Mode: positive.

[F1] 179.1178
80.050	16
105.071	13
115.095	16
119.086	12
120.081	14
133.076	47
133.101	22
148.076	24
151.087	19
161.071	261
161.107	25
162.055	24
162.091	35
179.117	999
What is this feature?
Composition C10H15N2O+; not identified further. Eluted at 67 s.

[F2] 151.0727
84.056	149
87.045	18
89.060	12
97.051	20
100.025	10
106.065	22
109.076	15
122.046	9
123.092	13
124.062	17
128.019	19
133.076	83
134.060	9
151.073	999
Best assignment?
Precursor loses HCN to 124.062. Low-mass fragments fit 109.076 C6H9N2+, 106.065 C7H8N+, 97.051 C3H5N4+, 89.060 C4H9O2+, 87.045 C4H7O2+. Eluted at 69 s.

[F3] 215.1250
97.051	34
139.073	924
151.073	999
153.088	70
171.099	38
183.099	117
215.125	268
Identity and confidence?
[M+H]+ of C7H14N6O2; a weak lead is 2-N,4-N-bis(methoxymethyl)-1,3,5-triazine-2,4,6-triamine, COCNc1nc(N)nc(NCOC)n1 or something close to it. Eluted at 73 s.
Ranked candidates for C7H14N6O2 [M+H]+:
30% 2-N,2-N-bis(methoxymethyl)-1,3,5-triazine-2,4,6-triamine, COCN(COC)c1nc(N)nc(N)n1
30% 2-N,4-N-bis(methoxymethyl)-1,3,5-triazine-2,4,6-triamine, COCNc1nc(N)nc(NCOC)n1
40% other
Peaks:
183.099 = C6H11N6O+
215.125 = C7H15N6O2+ (precursor)

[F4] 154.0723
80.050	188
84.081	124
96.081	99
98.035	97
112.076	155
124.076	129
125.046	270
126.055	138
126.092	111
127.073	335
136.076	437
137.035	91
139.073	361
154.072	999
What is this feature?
Composition C5H8N5O+; not identified further. This ion alone may not settle the call. Eluted at 74 s.

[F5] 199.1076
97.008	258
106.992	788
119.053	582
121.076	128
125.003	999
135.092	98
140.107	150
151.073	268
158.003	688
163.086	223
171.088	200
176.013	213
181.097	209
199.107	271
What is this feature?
Best ion formula, uncertain: C9H15N2O3+. Much of the strong signal is not assigned to this ion. Eluted at 74 s.

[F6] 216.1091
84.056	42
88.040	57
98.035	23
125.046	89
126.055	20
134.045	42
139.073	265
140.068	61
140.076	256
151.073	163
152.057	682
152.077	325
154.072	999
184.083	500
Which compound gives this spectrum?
C7H14N5O3+; most likely C7H13N5O3 as [M+H]+. No structure assigned. Eluted at 74 s.
Peaks:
84.056 = C3H6N3+
88.040 = C3H6NO2+
125.046 = C4H5N4O+
152.057 = C5H6N5O+
154.072 = C5H8N5O+
184.083 = C6H10N5O2+

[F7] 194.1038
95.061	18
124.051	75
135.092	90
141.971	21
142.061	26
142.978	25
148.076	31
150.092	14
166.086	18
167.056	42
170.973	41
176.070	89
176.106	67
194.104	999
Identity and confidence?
Best ion formula, uncertain: C8H12N5O+. A better scan would help confirm this. Eluted at 75 s.

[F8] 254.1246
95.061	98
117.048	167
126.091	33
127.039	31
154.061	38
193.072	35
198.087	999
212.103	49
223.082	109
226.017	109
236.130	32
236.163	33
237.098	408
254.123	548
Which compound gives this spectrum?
Candidate ion formulas, none certain: C10H16N5O3+ (60% of fragment height). The first would be C10H15N5O3 as [M+H]+. Assuming C10H16N5O3+: main product ions: 237.098 C10H13N4O3+, 223.082 C9H11N4O3+, 212.103 C9H14N3O3+, 198.087 C8H12N3O3+, 95.061 C5H7N2+. Precursor loses NH3 to 237.098, CH5N to 223.082. Eluted at 75 s.

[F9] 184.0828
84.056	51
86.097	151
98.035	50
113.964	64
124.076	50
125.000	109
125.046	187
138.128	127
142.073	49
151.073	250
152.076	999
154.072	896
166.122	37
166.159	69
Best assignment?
Composition C6H10N5O2+; not identified further. Eluted at 78 s.

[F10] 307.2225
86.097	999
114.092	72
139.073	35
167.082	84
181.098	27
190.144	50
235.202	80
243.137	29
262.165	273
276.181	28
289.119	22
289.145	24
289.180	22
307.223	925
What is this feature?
Best ion formula, uncertain: C14H31N2O5+. Eluted at 81 s.
Peaks:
86.097 = C5H12N+
114.092 = C6H12NO+
167.082 = C8H11N2O2+
190.144 = C9H20NO3+
235.202 = C11H27N2O3+
262.165 = C12H24NO5+
307.223 = C14H31N2O5+ (precursor)

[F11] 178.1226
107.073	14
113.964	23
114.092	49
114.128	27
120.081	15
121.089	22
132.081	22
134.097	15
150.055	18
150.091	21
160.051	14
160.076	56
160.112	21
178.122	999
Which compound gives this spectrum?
Composition C11H16NO+; not identified further. Eluted at 81 s.

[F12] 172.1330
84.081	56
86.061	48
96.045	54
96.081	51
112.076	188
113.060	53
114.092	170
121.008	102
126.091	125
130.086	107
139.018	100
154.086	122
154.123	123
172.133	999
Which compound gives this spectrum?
C9H18NO2+; most likely C9H17NO2 as [M+H]+. No structure assigned. Eluted at 84 s.
Peaks:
84.081 = C5H10N+
86.061 = C4H8NO+
96.081 = C6H10N+
112.076 = C6H10NO+
113.060 = C6H9O2+
114.092 = C6H12NO+
126.091 = C7H12NO+
130.086 = C6H12NO2+
154.123 = C9H16NO+
172.133 = C9H18NO2+ (precursor)

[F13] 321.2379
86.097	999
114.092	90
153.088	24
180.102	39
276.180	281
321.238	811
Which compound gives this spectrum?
Best ion formula, uncertain: C15H33N2O5+. Eluted at 86 s.
Peaks:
86.097 = C5H12N+
114.092 = C6H12NO+
276.180 = C13H26NO5+
321.238 = C15H33N2O5+ (precursor)

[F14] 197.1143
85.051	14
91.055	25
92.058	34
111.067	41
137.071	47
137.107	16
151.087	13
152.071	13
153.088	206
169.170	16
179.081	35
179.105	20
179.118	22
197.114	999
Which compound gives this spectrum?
C7H13N6O+; most likely C7H12N6O as [M+H]+. No structure assigned. Eluted at 86 s.
Ranked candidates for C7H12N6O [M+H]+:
14% 6-morpholin-4-yl-1,3,5-triazine-2,4-diamine, Nc1nc(N)nc(N2CCOCC2)n1
86% other
Peaks:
111.067 = C4H7N4+
197.114 = C7H13N6O+ (precursor)

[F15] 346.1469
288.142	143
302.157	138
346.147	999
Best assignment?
C13H25NNaO8+; most likely C13H25NO8 as [M+Na]+. No structure assigned. This ion alone may not settle the call. Eluted at 87 s.
Peaks:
288.142 = C11H23NNaO6+
302.157 = C12H25NNaO6+
346.147 = C13H25NNaO8+ (precursor)

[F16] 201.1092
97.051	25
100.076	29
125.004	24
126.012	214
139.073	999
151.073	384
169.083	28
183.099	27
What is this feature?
Best ion formula, uncertain: C6H13N6O2+. Eluted at 90 s.
Ranked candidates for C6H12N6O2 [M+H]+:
41% COCNc1nc(N)nc(NCO)n1
59% other

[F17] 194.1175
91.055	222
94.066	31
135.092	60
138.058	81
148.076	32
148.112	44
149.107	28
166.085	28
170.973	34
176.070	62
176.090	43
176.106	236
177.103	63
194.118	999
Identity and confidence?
Composition C11H16NO2+; not identified further. A better scan would help confirm this. Eluted at 90 s.
Peaks:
91.055 = C7H7+
94.066 = C6H8N+
148.076 = C9H10NO+
148.112 = C10H14N+
176.106 = C11H14NO+
194.118 = C11H16NO2+ (precursor)

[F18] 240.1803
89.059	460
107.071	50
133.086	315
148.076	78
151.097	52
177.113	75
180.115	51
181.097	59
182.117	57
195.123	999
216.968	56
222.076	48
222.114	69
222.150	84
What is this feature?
C10H26NO5+; most likely C10H22O5 as [M+NH4]+. No structure assigned. A better scan would help confirm this. Eluted at 91 s.
Ranked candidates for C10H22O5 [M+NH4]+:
35% 3,6,9,12-Tetraoxatetradecan-1-ol, CCOCCOCCOCCOCCO
65% other
Peaks:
89.059 = C4H9O2+
107.071 = C4H11O3+
151.097 = C6H15O4+
177.113 = C8H17O4+
195.123 = C8H19O5+

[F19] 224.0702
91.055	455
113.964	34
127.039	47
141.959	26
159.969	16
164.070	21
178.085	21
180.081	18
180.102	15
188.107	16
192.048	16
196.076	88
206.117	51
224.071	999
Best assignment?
Best ion formula, uncertain: C14H10NO2+. Eluted at 93 s.

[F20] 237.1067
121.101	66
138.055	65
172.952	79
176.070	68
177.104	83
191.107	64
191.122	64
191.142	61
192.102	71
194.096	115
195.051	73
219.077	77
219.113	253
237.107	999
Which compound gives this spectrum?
Composition C7H14N6NaO2+; not identified further. This ion alone may not settle the call. Eluted at 95 s.

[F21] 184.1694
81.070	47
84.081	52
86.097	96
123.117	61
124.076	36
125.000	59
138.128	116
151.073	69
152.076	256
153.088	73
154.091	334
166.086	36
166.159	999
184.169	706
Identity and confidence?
C11H22NO+; most likely C11H21NO as [M+H]+. No structure assigned. Eluted at 95 s.
Peaks:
81.070 = C6H9+
84.081 = C5H10N+
86.097 = C5H12N+
123.117 = C9H15+
138.128 = C9H16N+
166.159 = C11H20N+
184.169 = C11H22NO+ (precursor)

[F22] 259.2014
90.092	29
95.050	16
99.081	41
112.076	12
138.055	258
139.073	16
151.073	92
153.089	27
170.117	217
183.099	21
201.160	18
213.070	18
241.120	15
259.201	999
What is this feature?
Low-mass fragments fit 170.117 C9H16NO2+, 99.081 C6H11O+, 90.092 C4H12NO+. Eluted at 97 s.

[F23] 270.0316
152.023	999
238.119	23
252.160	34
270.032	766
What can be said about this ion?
[M+Na]+ of C8H10FN3O3S, probably Emtricitabine, Nc1nc(=O)n(C2CSC(CO)O2)cc1F. Eluted at 97 s.
Ranked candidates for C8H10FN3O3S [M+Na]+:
85% Emtricitabine, Nc1nc(=O)n(C2CSC(CO)O2)cc1F
15% other
Peaks:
152.023 = C4H4FN3NaO+
270.032 = C8H10FN3NaO3S+ (precursor)

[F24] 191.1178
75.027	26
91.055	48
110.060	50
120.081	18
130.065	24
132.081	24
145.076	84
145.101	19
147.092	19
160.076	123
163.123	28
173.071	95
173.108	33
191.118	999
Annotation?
C11H15N2O+; most likely C11H14N2O as [M+H]+. No structure assigned. Eluted at 99 s.
Peaks:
91.055 = C7H7+
110.060 = C6H8NO+
120.081 = C8H10N+
130.065 = C9H8N+
132.081 = C9H10N+
145.076 = C9H9N2+
147.092 = C9H11N2+
160.076 = C10H10NO+
163.123 = C10H15N2+
173.108 = C11H13N2+
191.118 = C11H15N2O+ (precursor)

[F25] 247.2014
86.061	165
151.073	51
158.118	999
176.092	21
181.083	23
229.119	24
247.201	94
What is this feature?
Candidate ion formulas, none certain: C12H27N2O3+ (59% of fragment height). Assuming C12H27N2O3+: peaks explained: 158.118 C8H16NO2+, 86.061 C4H8NO+. Eluted at 100 s.

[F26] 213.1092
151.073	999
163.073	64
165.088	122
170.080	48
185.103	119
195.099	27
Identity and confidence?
Not annotated. Eluted at 101 s.

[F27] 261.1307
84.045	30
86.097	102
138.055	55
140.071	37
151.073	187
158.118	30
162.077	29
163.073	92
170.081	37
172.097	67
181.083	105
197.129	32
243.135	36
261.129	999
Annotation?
Low-mass fragments fit 158.118 C8H16NO2+, 140.071 C7H10NO2+, 138.055 C7H8NO2+, 86.097 C5H12N+, 84.045 C4H6NO+. Commonly read as 86.097 (leucine or isoleucine immonium), 84.045 (glutamate or glutamine fragment), though other structures fit. Eluted at 103 s.

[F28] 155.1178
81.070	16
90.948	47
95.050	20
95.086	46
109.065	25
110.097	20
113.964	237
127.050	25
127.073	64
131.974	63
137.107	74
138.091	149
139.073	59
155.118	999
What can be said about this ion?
Best ion formula, uncertain: C8H15N2O+. Eluted at 105 s.

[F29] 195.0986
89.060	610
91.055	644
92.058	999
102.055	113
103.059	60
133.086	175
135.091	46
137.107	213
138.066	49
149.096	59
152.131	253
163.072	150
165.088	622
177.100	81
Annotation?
Best ion formula, uncertain: C9H16NaO3+. This ion alone may not settle the call. Eluted at 105 s.
Peaks:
89.060 = C4H9O2+
91.055 = C7H7+
133.086 = C6H13O3+
163.072 = C8H12NaO2+
165.088 = C8H14NaO2+

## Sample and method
Source given for the study: environmental samples
Mass spectrometer: Q Exactive
Preparation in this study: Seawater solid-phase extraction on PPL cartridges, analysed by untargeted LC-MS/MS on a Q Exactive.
Extract: PPL solid-phase extraction
Material: coastal sea water DOM
Project: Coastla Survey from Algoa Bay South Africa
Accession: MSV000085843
